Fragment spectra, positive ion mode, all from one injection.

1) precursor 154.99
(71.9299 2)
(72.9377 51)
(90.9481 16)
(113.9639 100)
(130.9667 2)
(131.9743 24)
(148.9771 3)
Reads as inorganic or metal-containing ion. (p = 0.80). Elutes at 256 s.

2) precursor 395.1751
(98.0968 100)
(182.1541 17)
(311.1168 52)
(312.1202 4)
Small ions: 98.0968 C6H12N+. No formula scored well. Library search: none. Elutes at 256 s.

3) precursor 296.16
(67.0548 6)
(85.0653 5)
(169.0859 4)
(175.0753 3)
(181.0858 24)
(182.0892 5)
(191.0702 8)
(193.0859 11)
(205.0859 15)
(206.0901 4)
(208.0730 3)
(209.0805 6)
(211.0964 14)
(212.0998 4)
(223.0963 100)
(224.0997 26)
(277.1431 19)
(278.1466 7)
Small ions: 85.0653 C5H9O+, 67.0548 C5H7+. No formula scored well. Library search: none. Elutes at 256 s.

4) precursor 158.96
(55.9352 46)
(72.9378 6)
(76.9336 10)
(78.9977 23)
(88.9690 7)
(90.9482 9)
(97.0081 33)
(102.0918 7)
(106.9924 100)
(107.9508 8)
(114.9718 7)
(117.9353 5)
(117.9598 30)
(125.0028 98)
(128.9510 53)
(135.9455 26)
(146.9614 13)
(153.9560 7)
Likely calcium adduct ion: CaC4H2NO2Na+. (p = 0.69). Elutes at 259 s.

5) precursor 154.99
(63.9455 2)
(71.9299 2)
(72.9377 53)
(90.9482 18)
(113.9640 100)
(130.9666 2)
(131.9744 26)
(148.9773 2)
Reads as inorganic or metal-containing ion. (p = 0.80). Elutes at 259 s.

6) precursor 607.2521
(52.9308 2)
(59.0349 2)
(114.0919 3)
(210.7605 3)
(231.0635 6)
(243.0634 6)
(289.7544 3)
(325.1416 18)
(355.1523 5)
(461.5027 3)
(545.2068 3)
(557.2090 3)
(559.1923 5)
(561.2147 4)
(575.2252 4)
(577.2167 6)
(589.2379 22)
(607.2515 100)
Small ions: 114.0919 C6H12NO+. No formula scored well. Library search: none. Elutes at 260 s.

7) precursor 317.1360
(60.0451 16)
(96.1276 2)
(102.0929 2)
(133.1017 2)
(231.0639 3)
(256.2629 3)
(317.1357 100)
Small ions: 133.1017 C10H13+, 60.0451 C2H6NO+. No formula scored well. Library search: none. Elutes at 260 s.

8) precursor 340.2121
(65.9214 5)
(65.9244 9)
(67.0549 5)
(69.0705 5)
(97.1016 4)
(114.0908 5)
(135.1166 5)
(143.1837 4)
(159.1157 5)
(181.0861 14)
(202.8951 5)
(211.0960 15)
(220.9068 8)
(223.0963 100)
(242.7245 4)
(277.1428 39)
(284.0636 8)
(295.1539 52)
Small ions: 69.0705 C5H9+. No formula scored well. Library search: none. Elutes at 261 s.

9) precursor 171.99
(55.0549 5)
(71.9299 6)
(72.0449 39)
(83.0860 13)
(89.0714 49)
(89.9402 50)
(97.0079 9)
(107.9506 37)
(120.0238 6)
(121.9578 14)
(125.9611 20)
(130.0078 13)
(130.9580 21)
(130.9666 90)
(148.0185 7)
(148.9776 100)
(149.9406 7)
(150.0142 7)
Reads as inorganic or metal-containing ion. (p = 0.80). Elutes at 261 s.

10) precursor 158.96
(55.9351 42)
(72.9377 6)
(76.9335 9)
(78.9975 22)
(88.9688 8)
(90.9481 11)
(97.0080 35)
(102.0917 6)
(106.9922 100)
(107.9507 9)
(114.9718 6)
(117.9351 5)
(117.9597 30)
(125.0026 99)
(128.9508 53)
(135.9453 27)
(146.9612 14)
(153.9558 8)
Likely calcium adduct ion: CaC4H2NO2Na+. (p = 0.69). Elutes at 262 s.

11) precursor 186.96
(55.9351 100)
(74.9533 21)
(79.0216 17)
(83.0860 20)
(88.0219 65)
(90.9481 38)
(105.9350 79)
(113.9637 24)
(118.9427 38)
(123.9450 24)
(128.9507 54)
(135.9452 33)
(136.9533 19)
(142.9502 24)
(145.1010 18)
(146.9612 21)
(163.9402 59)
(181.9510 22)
Reads as inorganic or metal-containing ion. (p = 0.80). Elutes at 262 s.

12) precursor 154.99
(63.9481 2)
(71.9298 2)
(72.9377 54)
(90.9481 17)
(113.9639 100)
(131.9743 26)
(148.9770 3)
Reads as inorganic or metal-containing ion. (p = 0.80). Elutes at 263 s.

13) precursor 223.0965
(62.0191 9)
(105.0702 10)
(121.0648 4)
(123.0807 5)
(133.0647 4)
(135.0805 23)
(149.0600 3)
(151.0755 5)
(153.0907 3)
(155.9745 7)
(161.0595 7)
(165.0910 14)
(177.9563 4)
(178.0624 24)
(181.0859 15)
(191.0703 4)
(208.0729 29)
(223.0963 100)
Small ions: 135.0805 C9H11O+, 123.0807 C8H11O+, 121.0648 C8H9O+, 105.0702 C8H9+. No formula scored well. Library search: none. Elutes at 263 s.

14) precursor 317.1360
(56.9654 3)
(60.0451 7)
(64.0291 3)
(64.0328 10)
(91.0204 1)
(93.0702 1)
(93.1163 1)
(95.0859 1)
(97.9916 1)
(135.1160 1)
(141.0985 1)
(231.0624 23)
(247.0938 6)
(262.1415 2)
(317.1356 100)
Small ions: 95.0859 C7H11+, 60.0451 C2H6NO+. No formula scored well. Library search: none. Elutes at 264 s.

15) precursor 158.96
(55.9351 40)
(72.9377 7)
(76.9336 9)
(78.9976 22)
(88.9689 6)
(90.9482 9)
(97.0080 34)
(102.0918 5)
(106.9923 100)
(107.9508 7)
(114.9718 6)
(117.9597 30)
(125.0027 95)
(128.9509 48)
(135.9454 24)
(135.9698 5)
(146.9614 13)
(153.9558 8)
Likely calcium adduct ion: CaC4H2NO2Na+. (p = 0.69). Elutes at 265 s.

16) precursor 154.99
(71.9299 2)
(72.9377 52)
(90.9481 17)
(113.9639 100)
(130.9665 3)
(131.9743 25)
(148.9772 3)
Reads as inorganic or metal-containing ion. (p = 0.80). Elutes at 266 s.

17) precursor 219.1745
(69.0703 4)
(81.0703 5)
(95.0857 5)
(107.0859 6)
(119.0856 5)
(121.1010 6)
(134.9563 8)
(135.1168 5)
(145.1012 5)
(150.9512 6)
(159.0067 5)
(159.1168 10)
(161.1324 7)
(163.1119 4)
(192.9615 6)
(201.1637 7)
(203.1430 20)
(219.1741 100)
Small ions: 163.1119 C11H15O+, 161.1324 C12H17+, 159.1168 C12H15+, 145.1012 C11H13+, 135.1168 C10H15+, 121.1010 C9H13+, 119.0856 C9H11+, 107.0859 C8H11+, 95.0857 C7H11+, 81.0703 C6H9+, 69.0703 C5H9+. No formula scored well. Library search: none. Elutes at 266 s.

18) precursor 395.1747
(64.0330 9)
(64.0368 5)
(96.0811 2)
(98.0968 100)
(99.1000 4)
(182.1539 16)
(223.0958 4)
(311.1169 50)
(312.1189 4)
Small ions: 98.0968 C6H12N+. No formula scored well. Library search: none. Elutes at 267 s.

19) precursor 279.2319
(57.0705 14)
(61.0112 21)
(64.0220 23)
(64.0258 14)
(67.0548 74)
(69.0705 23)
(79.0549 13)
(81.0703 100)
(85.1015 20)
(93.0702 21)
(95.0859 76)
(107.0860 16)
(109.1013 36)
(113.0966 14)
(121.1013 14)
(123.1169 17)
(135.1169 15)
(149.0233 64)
Small ions: 135.1169 C10H15+, 123.1169 C9H15+, 121.1013 C9H13+, 113.0966 C7H13O+, 109.1013 C8H13+, 107.0860 C8H11+, 95.0859 C7H11+, 93.0702 C7H9+, 85.1015 C6H13+, 81.0703 C6H9+, 79.0549 C6H7+, 69.0705 C5H9+, 67.0548 C5H7+, 57.0705 C4H9+. No formula scored well. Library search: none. Elutes at 268 s.

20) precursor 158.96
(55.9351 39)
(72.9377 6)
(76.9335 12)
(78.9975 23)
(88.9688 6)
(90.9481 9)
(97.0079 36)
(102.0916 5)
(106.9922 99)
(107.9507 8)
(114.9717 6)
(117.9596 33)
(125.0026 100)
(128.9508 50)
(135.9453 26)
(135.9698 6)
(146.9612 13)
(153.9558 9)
Likely calcium adduct ion: CaC4H2NO2Na+. (p = 0.69). Elutes at 269 s.

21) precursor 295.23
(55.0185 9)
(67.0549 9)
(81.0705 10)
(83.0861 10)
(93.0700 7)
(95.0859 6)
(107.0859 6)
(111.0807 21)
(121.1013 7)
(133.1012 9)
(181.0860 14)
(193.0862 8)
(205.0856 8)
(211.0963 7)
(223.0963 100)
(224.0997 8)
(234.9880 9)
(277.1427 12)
Small ions: 95.0859 C7H11+, 93.0700 C7H9+, 83.0861 C6H11+, 81.0705 C6H9+, 67.0549 C5H7+, 55.0185 C3H3O+. No formula scored well. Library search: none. Elutes at 269 s.

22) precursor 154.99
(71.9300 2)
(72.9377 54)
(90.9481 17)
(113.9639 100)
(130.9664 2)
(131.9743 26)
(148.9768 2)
Reads as inorganic or metal-containing ion. (p = 0.80). Elutes at 269 s.

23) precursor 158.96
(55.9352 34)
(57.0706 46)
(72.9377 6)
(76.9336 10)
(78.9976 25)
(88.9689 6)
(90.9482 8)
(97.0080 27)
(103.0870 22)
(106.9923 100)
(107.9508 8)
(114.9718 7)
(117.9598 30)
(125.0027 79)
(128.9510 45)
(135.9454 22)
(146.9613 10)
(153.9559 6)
Likely calcium adduct ion: CaC4H2NO2Na+. (p = 0.69). Elutes at 272 s.

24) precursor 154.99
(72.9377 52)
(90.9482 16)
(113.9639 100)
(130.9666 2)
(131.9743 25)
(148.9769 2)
Reads as inorganic or metal-containing ion. (p = 0.80). Elutes at 273 s.

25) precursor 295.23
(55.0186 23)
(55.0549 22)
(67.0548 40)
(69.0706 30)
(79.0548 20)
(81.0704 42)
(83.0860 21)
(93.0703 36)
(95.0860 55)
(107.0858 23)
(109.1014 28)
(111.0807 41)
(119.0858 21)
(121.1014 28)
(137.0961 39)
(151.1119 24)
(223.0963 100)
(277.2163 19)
Small ions: 95.0860 C7H11+, 93.0703 C7H9+, 83.0860 C6H11+, 81.0704 C6H9+, 79.0548 C6H7+, 69.0706 C5H9+, 67.0548 C5H7+, 55.0549 C4H7+, 55.0186 C3H3O+. No formula scored well. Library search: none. Elutes at 273 s.

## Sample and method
Species: Euphorbiaceae
MS platform: Q-Exactive Plus
Preparation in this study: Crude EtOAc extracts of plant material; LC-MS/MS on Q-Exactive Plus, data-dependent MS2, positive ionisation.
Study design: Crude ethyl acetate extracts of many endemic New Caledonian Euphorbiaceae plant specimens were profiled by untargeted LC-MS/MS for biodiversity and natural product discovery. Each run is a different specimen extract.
Material: plant crude extract
Setting: New Caledonia
Method: Q-Exactive Plus, ddMS2, positive mode
Extract: ethyl acetate
Title: New Caledonian Euphorbiaceae part2
Repository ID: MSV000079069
